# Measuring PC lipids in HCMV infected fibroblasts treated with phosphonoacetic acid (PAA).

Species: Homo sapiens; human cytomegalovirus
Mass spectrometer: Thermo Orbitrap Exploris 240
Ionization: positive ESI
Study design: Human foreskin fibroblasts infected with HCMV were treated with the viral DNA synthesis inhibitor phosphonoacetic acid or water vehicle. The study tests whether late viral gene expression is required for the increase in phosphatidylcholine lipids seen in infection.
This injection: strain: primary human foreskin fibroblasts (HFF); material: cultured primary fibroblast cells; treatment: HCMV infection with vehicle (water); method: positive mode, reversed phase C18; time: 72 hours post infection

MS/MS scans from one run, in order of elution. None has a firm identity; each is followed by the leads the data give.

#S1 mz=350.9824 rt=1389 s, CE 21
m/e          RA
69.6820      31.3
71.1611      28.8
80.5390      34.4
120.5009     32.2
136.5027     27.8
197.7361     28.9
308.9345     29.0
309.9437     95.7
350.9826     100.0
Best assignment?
Likely inorganic or metal-containing ion. A better scan would help confirm this. Estimated probability 0.78.

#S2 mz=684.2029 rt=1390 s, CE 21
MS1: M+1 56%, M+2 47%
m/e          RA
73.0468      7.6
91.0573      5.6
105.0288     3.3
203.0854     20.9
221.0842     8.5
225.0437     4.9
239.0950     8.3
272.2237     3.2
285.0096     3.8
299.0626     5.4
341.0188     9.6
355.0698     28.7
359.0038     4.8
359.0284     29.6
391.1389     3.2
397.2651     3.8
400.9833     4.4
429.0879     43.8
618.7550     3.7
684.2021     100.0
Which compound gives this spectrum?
Likely siloxane background ion. Estimated probability 0.95.

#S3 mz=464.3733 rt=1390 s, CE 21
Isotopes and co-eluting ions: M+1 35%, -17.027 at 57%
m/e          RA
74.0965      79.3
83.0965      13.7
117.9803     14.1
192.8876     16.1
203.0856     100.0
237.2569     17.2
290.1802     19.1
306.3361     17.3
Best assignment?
Best ion formula, uncertain: C28H50NO4+.

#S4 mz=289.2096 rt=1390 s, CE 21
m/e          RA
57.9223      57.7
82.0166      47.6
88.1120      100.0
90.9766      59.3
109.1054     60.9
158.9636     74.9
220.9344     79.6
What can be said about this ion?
Likely inorganic or metal-containing ion. A better scan would help confirm this. Estimated probability 0.78. The spectrum may be mixed.

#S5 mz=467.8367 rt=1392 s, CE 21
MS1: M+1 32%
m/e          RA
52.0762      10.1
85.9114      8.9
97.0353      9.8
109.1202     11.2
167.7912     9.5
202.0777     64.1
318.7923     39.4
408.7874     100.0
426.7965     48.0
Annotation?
Likely inorganic or metal-containing ion. Estimated probability 0.80.

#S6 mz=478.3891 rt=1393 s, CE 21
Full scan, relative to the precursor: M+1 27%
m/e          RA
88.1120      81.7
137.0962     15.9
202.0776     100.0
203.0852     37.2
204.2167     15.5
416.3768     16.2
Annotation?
Best ion formula, uncertain: C29H52NO4+.

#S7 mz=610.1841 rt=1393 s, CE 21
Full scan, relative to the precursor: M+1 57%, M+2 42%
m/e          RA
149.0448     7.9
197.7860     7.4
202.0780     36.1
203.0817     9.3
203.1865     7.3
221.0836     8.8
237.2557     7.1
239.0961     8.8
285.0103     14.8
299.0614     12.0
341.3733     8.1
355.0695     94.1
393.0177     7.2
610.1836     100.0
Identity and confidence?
Likely siloxane background ion. A better scan would help confirm this. Estimated probability 0.93.

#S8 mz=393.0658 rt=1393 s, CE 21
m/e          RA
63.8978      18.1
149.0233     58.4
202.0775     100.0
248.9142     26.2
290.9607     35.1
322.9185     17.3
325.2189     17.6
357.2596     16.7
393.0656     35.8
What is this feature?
Tentative formulas, best first: C20H19Cl2O4+ 0.11. The spectrum may be mixed.

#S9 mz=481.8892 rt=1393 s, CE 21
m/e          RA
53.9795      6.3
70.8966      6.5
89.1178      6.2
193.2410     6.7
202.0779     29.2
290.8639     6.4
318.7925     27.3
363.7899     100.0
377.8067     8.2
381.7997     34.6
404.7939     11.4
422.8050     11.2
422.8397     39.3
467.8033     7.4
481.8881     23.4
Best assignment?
Likely inorganic or metal-containing ion. Estimated probability 0.80.

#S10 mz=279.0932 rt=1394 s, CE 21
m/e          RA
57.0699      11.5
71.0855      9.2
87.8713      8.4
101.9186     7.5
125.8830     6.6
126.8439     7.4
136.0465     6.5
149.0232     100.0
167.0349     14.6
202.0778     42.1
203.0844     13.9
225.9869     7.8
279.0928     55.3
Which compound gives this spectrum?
No confident match or formula. The spectrum may be mixed.

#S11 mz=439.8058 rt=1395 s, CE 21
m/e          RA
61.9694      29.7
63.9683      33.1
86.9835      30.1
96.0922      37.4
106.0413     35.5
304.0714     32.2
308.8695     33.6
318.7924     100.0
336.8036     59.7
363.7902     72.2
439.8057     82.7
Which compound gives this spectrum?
Likely inorganic or metal-containing ion. Estimated probability 0.65.

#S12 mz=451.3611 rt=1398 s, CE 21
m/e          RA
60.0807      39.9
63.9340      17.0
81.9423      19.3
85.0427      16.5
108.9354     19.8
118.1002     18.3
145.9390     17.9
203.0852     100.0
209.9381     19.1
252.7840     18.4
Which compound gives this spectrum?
Best ion formula, uncertain: C27H48NO4+. The selected precursor is its M+1 isotope peak.

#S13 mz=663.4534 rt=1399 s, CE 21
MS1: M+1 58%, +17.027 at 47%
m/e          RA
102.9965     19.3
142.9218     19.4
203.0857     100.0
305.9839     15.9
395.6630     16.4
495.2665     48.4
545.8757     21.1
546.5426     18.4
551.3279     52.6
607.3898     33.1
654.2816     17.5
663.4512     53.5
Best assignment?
[M+H]+ of C42H63O4P; probably Tris(2,4-di-tert-butylphenyl)phosphate, CC(C)(C)c1ccc(OP(=O)(Oc2ccc(C(C)(C)C)cc2C(C)(C)C)Oc2ccc(C(C)(C)C)cc2C(C)(C)C)c(C(C)(C)C)c1 or a near isomer. Estimated probability 0.73.
Candidates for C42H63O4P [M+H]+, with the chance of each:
Tris(2,4-di-tert-butylphenyl)phosphate, CC(C)(C)c1ccc(OP(=O)(Oc2ccc(C(C)(C)C)cc2C(C)(C)C)Oc2ccc(C(C)(C)C)cc2C(C)(C)C)c(C(C)(C)C)c1, p=43%
tris(3,5-ditert-butylphenyl) phosphate, CC(C)(C)c1cc(OP(=O)(Oc2cc(C(C)(C)C)cc(C(C)(C)C)c2)Oc2cc(C(C)(C)C)cc(C(C)(C)C)c2)cc(C(C)(C)C)c1, p=7%
tris(2,4-dibutylphenyl) phosphate, CCCCc1ccc(OP(=O)(Oc2ccc(CCCC)cc2CCCC)Oc2ccc(CCCC)cc2CCCC)c(CCCC)c1, p=5%
tris(2,6-ditert-butylphenyl) phosphate, CC(C)(C)c1cccc(C(C)(C)C)c1OP(=O)(Oc1c(C(C)(C)C)cccc1C(C)(C)C)Oc1c(C(C)(C)C)cccc1C(C)(C)C, p=4%
tris[3,5-di(butan-2-yl)phenyl] phosphate, CCC(C)c1cc(OP(=O)(Oc2cc(C(C)CC)cc(C(C)CC)c2)Oc2cc(C(C)CC)cc(C(C)CC)c2)cc(C(C)CC)c1, p=4%
not listed, p=37%
Assigned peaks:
203.0857: C16H11+
495.2665: C30H40O4P+ loss of C12H24
551.3279: C34H48O4P+ loss of C8H16
607.3898: C38H56O4P+ loss of C4H8
663.4512: C42H64O4P+ precursor

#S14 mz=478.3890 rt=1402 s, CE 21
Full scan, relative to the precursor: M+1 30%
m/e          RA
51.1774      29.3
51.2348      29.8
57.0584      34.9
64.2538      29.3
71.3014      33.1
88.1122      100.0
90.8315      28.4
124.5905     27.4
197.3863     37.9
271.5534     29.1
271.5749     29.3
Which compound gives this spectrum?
Best ion formula, uncertain: C29H52NO4+. A better scan would help confirm this. Some main peaks are unassigned, so the spectrum may be mixed.

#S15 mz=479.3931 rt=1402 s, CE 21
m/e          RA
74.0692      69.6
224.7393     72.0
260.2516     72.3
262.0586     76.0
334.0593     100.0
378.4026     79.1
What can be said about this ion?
Best ion formula, uncertain: C29H52NO4+. The selected precursor is its M+1 isotope peak.

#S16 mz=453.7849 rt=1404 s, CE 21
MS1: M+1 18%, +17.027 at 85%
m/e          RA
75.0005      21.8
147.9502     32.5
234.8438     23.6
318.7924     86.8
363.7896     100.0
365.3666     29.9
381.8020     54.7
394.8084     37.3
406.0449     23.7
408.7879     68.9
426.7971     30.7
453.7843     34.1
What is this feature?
Likely inorganic or metal-containing ion. Estimated probability 0.80.

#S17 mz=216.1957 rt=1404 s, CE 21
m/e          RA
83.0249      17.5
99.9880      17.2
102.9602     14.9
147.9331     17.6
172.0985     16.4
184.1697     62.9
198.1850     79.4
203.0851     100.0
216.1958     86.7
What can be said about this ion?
Ion formula C12H26NO2+; adduct and structure open. A better scan would help confirm this.

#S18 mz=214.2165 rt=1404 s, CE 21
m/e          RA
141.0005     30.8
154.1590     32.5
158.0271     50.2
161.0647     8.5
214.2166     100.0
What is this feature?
Best ion formula, uncertain: C13H28NO+. The spectrum may be mixed.

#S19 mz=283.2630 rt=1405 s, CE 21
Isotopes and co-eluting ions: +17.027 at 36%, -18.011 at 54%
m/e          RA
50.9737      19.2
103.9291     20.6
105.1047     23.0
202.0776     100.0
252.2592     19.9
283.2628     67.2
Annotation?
Best ion formula, uncertain: C18H35O2+. Some main peaks are unassigned, so the spectrum may be mixed.

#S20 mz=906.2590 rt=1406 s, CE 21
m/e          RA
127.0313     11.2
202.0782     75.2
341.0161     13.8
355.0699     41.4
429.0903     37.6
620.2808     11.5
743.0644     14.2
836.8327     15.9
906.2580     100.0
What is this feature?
Likely siloxane background ion. A better scan would help confirm this. Estimated probability 0.93.

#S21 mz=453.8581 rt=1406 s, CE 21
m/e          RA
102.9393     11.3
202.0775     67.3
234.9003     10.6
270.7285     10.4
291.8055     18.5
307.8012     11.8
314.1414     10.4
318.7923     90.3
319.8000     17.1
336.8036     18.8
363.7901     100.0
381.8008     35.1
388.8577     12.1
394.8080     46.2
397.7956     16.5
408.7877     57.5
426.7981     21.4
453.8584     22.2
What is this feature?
Likely inorganic or metal-containing ion. Estimated probability 0.80. The spectrum may be mixed.

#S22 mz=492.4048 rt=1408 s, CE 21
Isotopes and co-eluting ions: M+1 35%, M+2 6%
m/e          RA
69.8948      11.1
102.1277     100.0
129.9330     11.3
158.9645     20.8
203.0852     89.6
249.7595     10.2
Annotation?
[M+H]+ of C30H53NO4; probably CCCCCCNC(=O)CCC(C)C1CCC2C3C(O)CC4CC(O)CCC4(C)C3CC(O)C12C or a near isomer.
